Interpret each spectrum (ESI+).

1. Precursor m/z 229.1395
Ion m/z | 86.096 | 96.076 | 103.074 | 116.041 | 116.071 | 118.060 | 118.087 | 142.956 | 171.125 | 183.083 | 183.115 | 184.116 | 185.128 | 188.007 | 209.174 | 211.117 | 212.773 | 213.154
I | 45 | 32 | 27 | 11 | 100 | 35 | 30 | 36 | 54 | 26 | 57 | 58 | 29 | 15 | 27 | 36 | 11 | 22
No confident formula. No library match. RT 0.8 min.

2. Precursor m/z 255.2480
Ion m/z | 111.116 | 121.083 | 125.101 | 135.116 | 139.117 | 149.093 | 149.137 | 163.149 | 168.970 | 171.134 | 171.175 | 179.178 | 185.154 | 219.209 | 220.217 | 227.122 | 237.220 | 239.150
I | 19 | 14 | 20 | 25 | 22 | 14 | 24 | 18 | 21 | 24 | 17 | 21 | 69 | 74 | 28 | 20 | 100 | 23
No confident formula. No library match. RT 1.1 min.

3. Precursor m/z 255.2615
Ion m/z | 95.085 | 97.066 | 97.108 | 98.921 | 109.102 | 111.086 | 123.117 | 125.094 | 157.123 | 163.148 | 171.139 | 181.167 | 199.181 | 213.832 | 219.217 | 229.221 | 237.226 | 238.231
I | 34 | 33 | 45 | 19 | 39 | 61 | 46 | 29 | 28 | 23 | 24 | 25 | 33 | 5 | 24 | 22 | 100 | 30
No confident formula. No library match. RT 1.5 min.

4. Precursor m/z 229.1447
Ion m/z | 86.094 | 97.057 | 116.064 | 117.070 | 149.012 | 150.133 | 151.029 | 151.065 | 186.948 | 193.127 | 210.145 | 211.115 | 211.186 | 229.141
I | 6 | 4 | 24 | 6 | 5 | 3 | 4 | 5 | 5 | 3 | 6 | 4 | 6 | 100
Ion formula probably C12H21O4+. This ion alone may not settle the call. RT 1.7 min.

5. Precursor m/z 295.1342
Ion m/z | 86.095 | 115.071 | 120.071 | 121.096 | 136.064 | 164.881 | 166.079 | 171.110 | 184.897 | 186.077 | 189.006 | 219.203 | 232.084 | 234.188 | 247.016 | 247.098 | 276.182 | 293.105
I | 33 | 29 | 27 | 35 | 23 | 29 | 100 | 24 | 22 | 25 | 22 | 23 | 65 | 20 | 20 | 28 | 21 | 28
Neutral losses: C6H12O6 to 115.071. Small ions: 121.096 C4H13N2O2+, 86.095 C5H12N+. No confident formula. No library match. RT 1.7 min.

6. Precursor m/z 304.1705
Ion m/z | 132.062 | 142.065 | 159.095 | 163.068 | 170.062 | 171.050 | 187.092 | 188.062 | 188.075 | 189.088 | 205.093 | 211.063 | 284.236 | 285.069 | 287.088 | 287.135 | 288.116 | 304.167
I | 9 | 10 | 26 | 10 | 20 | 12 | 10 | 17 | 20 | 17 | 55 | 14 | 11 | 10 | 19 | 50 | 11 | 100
Small ions: 142.065 C10H8N+. No confident formula. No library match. RT 2.3 min.

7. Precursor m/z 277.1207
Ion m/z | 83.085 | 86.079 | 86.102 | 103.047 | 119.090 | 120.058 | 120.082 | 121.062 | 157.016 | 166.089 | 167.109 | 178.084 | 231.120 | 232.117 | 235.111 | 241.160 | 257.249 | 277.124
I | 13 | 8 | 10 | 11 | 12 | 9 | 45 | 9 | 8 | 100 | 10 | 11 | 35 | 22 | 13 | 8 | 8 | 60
Neutral losses: C2H2O to 235.111. Small ions: 83.085 C6H11+. No confident formula. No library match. RT 2.6 min.

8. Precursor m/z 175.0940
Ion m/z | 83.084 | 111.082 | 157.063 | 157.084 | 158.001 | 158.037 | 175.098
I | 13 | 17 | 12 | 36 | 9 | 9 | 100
Neutral losses: H2O to 157.084. Small ions: 83.084 C6H11+. No confident formula. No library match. RT 2.6 min.

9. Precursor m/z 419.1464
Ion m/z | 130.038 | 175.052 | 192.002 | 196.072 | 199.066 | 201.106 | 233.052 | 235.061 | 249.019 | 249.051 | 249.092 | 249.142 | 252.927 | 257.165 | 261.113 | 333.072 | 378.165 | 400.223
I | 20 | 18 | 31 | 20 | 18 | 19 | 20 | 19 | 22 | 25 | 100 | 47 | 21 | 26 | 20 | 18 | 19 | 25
Ion formula probably C23H24NaO6+. RT 2.7 min.

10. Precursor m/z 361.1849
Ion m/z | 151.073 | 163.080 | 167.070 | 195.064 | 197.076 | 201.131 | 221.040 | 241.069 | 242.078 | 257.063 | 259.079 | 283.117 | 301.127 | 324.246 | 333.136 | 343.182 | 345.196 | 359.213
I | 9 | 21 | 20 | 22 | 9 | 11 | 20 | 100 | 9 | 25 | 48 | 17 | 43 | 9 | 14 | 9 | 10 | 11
Ion formula probably C18H25N4O4+. A better scan would help confirm this. Some main peaks are unassigned, so the spectrum may be mixed. RT 4.2 min.

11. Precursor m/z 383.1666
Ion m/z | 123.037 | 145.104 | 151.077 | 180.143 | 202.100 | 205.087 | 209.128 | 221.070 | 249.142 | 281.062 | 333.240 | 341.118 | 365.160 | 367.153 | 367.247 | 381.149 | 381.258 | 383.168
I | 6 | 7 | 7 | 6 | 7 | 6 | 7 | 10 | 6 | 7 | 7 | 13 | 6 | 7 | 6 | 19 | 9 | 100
Ion formula probably C18H24N4NaO4+. This ion alone may not settle the call. RT 4.2 min.

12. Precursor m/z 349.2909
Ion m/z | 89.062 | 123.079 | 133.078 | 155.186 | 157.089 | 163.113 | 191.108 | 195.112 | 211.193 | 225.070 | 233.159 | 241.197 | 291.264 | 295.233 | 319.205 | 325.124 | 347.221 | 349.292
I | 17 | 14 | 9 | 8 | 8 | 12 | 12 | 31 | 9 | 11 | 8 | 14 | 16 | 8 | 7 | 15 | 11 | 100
Ion formula probably C19H41O5+. A better scan would help confirm this. RT 5.7 min.

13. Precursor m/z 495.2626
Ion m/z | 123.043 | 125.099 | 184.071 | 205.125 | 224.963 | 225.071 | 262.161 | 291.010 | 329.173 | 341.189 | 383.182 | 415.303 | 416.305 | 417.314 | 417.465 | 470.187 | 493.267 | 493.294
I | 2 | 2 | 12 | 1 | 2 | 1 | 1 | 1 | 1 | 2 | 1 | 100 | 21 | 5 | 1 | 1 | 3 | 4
ion | - | - | - | - | - | - | - | - | - | - | - | C21H44NaO6+ loss of SO3 | - | - | - | - | - | -
Ion C21H44NaO9S+, likely [M+Na]+ of C21H44O9S; structure open. This ion alone may not settle the call. (p = 0.71). RT 5.8 min.

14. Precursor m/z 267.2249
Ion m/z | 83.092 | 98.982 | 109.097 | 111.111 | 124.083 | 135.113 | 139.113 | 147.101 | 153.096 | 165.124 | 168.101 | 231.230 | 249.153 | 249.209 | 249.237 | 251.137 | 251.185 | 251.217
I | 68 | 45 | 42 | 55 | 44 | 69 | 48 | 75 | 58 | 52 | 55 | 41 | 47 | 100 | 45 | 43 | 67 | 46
No confident formula. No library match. RT 5.8 min.

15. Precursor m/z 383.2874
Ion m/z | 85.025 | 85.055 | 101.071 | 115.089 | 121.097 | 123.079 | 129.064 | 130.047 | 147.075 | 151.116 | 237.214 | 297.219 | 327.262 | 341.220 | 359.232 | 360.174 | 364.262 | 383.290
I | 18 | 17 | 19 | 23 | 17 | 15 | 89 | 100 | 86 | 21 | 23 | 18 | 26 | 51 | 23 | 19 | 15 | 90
Ion formula probably C21H39N2O4+. Some main peaks are unassigned, so the spectrum may be mixed. RT 5.9 min.

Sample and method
Species: Homo sapiens
MS platform: maXis
Preparation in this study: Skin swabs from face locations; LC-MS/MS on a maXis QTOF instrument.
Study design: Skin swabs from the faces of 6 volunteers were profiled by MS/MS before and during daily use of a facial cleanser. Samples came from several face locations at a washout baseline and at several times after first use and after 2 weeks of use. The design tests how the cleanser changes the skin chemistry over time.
Sample metadata: material: facial skin swab; time: end of washout, week 4; treatment: no cleanser (washout, water only)
Project: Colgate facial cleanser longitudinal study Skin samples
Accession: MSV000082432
